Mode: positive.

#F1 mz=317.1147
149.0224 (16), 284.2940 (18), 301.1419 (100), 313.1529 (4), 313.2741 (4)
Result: Composition C16H22KO4+; not identified further. This scan alone may not settle the call. Some main peaks are unassigned, so the spectrum may be mixed. Retention 3.0 min.

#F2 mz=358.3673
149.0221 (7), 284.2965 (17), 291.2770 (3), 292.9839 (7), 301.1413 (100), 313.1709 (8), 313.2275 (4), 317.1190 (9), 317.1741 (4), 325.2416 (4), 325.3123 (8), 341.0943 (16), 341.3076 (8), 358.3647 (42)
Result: Best ion formula, uncertain: C22H48NO2+. This spectrum alone may not be enough to confirm it. Some main peaks are unassigned, so the spectrum may be mixed. Retention 3.0 min.

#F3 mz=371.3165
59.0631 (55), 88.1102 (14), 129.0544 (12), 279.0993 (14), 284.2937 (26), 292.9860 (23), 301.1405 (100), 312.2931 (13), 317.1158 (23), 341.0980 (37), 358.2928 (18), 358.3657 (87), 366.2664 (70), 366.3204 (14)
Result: Best ion formula, uncertain: C22H43O4+. This scan alone may not settle the call. Some main peaks are unassigned, so the spectrum may be mixed. Retention 3.0 min.

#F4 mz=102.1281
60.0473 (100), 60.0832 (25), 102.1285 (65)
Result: Best ion formula, uncertain: C6H16N+. Some main peaks are unassigned, so the spectrum may be mixed. Retention 3.0 min.

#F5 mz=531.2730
119.0863 (60, C9H11+), 133.0652 (13, C9H9O+), 235.1492 (3, C18H19+), 243.1024 (2), 250.1777 (2), 263.1297 (9, C15H19O4+), 307.1198 (5, C16H19O6+), 397.2011 (10, C24H29O5+), 408.3138 (2), 411.1798 (7, C24H27O6+), 531.2762 (100, C33H39O6+ precursor)
Result: Best ion formula, uncertain: C33H39O6+. Another ion of the same compound would help confirm this. Retention 3.0 min.

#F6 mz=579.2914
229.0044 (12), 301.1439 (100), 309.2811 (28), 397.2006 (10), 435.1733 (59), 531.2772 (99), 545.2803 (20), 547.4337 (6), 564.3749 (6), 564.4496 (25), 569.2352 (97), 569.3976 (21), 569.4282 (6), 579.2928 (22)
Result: Best ion formula, uncertain: C32H44NaO8+. This scan alone may not settle the call. Some main peaks are unassigned, so the spectrum may be mixed. Retention 3.0 min.

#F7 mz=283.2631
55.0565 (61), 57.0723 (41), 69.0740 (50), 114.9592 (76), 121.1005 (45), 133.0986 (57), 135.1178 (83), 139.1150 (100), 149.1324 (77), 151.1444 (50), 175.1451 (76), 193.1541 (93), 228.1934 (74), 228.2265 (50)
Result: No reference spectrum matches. No formula scored well. Retention 3.0 min.

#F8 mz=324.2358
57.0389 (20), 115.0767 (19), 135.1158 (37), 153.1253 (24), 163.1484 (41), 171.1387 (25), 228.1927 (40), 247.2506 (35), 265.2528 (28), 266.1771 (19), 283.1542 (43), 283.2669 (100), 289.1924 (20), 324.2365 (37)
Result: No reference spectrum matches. No formula scored well. Fragments with one fitting formula: 163.1484 C12H19+. Retention 3.0 min.

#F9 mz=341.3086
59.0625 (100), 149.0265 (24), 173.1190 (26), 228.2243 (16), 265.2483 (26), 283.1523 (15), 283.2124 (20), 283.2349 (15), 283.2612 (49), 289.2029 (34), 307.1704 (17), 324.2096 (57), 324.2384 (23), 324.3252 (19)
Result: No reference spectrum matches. No formula scored well. Retention 3.0 min.

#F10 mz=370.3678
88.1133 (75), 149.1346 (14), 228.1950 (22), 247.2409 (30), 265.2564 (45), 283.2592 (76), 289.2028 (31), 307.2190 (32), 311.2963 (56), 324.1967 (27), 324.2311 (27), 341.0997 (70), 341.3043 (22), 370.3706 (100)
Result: Best ion formula, uncertain: C23H48NO2+. Some main peaks are unassigned, so the spectrum may be mixed. Retention 3.0 min.

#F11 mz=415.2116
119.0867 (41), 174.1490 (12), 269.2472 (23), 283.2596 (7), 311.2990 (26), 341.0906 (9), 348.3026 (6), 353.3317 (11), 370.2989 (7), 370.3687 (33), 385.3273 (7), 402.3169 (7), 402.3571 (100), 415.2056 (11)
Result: Best ion formula, uncertain: C22H32NaO6+. This scan alone may not settle the call. Some main peaks are unassigned, so the spectrum may be mixed. Retention 3.1 min.

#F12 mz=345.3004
57.0725 (14), 71.0871 (15), 85.1021 (9, C6H13+), 137.1338 (10), 149.0231 (47), 150.0272 (38), 206.0857 (8), 253.2535 (30, C17H33O+ (loss of C3H8O3)), 271.2642 (8, C17H35O2+ (loss of C3H6O2)), 280.1669 (6), 297.2870 (10), 327.2901 (100, C20H39O3+ (loss of H2O)), 328.0829 (6), 345.2990 (27, C20H41O4+ precursor)
Result: Tentatively the lipid MG 17:0 (C20H40O4, [M+H]+). This scan alone may not settle the call. Retention 3.1 min.

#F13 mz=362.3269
57.0728 (4), 71.0876 (4), 95.0866 (3), 253.2533 (29, C17H33O+), 271.2621 (7, C17H35O2+ (loss of C3H9NO2)), 327.2900 (100, C20H39O3+ (loss of H2O + NH3)), 345.3008 (64, C20H41O4+ (loss of NH3)), 362.3249 (11, C20H44NO4+ precursor)
Result: Likely the lipid MG 17:0 (C20H40O4, [M+NH4]+). Retention 3.1 min.

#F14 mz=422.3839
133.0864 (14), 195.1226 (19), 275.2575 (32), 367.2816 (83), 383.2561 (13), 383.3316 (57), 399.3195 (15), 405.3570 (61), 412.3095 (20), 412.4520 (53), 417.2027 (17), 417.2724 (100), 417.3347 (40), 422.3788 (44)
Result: Best ion formula, uncertain: C23H52NO5+. This spectrum alone may not be enough to confirm it. Some main peaks are unassigned, so the spectrum may be mixed. Retention 3.1 min.

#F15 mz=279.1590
121.0297 (7), 149.0238 (100, C8H5O3+), 205.0866 (17, C12H13O3+ (loss of C4H10O)), 279.1598 (11, C16H23O4+ precursor)
Result: [M+H]+ of C16H22O4; a weak lead is Dibutyl phthalate, CCCCOC(=O)c1ccccc1C(=O)OCCCC or something close to it. Likely class: Benzene and substituted derivatives. Retention 3.2 min.
Chance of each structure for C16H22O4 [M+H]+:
  Dibutyl phthalate, CCCCOC(=O)c1ccccc1C(=O)OCCCC, p=0.41
  Octyl hydrogen phthalate, CCCCCCCCOC(=O)c1ccccc1C(=O)O, p=0.13
  Butyl isobutyl phthalate, CCCCOC(=O)c1ccccc1C(=O)OCC(C)C, p=0.10
  MEHP, CCCCC(CC)COC(=O)c1ccccc1C(=O)O, p=0.04
  none of these, p=0.32

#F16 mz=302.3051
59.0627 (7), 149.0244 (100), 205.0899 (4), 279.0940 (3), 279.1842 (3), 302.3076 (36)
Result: Best ion formula, uncertain: C18H40NO2+. Retention 3.2 min.

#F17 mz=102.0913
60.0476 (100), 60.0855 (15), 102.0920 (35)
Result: Best ion formula, uncertain: C5H12NO+. Some main peaks are unassigned, so the spectrum may be mixed. Retention 3.2 min.

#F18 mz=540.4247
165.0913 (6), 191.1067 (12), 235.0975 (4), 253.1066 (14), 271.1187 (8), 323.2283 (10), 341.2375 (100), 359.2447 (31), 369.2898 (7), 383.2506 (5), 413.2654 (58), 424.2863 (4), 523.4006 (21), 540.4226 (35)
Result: Best ion formula, uncertain: C31H58NO6+. Another ion of the same compound would help confirm this. Some main peaks are unassigned, so the spectrum may be mixed. Retention 3.2 min.

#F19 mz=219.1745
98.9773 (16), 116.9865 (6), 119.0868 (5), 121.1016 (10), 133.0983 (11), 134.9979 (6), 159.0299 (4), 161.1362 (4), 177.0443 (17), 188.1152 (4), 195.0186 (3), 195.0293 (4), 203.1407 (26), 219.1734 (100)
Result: Best ion formula, uncertain: C15H23O+. This spectrum alone may not be enough to confirm it. Retention 3.3 min.

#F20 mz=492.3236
102.1285 (41), 203.1449 (19), 219.1735 (84, C15H23O+), 251.0500 (19), 307.1136 (23), 343.2350 (21), 363.1748 (96, C20H28O4P+), 368.2699 (29), 385.1512 (22), 385.2402 (19), 385.3094 (82), 419.2362 (58, C24H36O4P+ (loss of C4H11N)), 475.2961 (100, C28H44O4P+ (loss of NH3)), 492.3249 (34, C28H47NO4P+ precursor)
Result: Best ion formula, uncertain: C28H47NO4P+. Retention 3.3 min.

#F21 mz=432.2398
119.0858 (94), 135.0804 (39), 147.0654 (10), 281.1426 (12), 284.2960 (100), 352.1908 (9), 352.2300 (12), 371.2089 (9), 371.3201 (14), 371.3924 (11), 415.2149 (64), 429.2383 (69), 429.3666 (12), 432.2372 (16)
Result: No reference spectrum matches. No formula scored well. Losses from the precursor: NH3 to 415.2149. Fragments with one fitting formula: 119.0858 C9H11+. Retention 3.3 min.

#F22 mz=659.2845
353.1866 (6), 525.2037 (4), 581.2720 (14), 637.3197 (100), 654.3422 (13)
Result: Best ion formula, uncertain: C33H50NaO8P2+. Some main peaks are unassigned, so the spectrum may be mixed. Retention 3.3 min.

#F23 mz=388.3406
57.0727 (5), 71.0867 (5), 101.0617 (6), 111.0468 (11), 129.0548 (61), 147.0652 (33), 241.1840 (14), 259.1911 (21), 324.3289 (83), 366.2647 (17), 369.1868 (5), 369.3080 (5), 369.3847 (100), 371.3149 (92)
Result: Best ion formula, uncertain: C22H46NO4+. This scan alone may not settle the call. Retention 3.4 min.

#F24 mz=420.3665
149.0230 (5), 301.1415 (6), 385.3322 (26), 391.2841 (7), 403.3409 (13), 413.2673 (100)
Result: Best ion formula, uncertain: C23H50NO5+. This scan alone may not settle the call. Some main peaks are unassigned, so the spectrum may be mixed. Retention 3.4 min.

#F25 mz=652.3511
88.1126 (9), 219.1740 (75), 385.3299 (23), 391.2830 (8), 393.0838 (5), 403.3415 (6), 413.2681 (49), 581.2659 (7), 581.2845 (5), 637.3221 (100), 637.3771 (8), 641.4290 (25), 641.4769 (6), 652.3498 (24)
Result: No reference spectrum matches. Formula candidates: C37H50NO9+ (66% of fragment height). Fragments with one fitting formula: 88.1126 C5H14N+. Retention 3.4 min.

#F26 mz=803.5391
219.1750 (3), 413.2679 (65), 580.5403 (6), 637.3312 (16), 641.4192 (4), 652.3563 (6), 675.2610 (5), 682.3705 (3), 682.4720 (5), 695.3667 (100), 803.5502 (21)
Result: Best ion formula, uncertain: C48H76NaO8+. This scan alone may not settle the call. Some main peaks are unassigned, so the spectrum may be mixed. Retention 3.4 min.

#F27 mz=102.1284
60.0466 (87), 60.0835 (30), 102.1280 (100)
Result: Best ion formula, uncertain: C6H16N+. Retention 3.4 min.

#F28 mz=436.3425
149.0236 (100, C8H5O3+), 167.0343 (13, C8H7O4+), 195.1207 (7), 279.1596 (7, C16H23O4+), 301.1387 (11), 383.3309 (44), 391.2849 (33, C24H39O4+ (loss of C2H7N)), 391.3424 (4), 408.3519 (4), 419.3689 (4)
Result: Best ion formula, uncertain: C26H46NO4+. This scan alone may not settle the call. Retention 3.5 min.
Chance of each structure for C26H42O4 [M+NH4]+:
  Dinonyl phthalate, CCCCCCCCCOC(=O)c1ccccc1C(=O)OCCCCCCCCC, p=0.10
  bis(2-ethylheptyl) benzene-1,2-dicarboxylate, CCCCCC(CC)COC(=O)c1ccccc1C(=O)OCC(CC)CCCCC, p=0.04
  Octyl decyl phthalate, CCCCCCCCCCOC(=O)c1ccccc1C(=O)OCCCCCCCC, p=0.04
  2-octadecoxycarbonylbenzoic acid, CCCCCCCCCCCCCCCCCCOC(=O)c1ccccc1C(=O)O, p=0.04
  none of these, p=0.78

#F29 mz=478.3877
88.1131 (100, C5H14N+), 149.0234 (4), 383.3320 (8, C27H43O+ (loss of C2H9NO3)), 391.2848 (8, C24H39O4+ (loss of C5H13N)), 449.3376 (35), 478.3911 (22, C29H52NO4+ precursor)
Result: Best ion formula, uncertain: C29H52NO4+. Retention 3.5 min.

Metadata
Sample origin: Mus musculus
Run details: material: retinal tissue; method: QTOF positive mode; sex: male; time: 1 year old
Title: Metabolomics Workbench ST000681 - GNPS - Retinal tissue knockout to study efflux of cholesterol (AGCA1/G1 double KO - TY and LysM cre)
